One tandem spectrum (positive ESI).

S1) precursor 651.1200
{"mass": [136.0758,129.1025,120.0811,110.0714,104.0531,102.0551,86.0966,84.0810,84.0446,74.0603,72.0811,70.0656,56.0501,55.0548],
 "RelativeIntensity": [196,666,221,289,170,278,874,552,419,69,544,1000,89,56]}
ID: By mass alone: 136.0758 C8H10NO+, 129.1025 C6H13N2O+, 120.0811 C8H10N+, 110.0714 C5H8N3+, 102.0551 C4H8NO2+, 86.0966 C5H12N+, 84.0810 C5H10N+, 84.0446 C4H6NO+, 74.0603 C3H8NO+, 72.0811 C4H10N+, 70.0656 C4H8N+, 56.0501 C3H6N+, 55.0548 C4H7+. Often a marker: 136.0758 (tyrosine immonium), 120.0811 (phenylalanine immonium), 110.0714 (histidine immonium); isomers are possible. Formula: undetermined. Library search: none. Elutes at 4.3 min.

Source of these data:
Organism: Mus musculus
MS platform: Q Exactive
Material: ileum
Extract: methanol-water (1:1)
Method: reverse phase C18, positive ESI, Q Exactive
Title: ABX 3D Mouse Plates 1-16
Tags: 3DMouse
Accession: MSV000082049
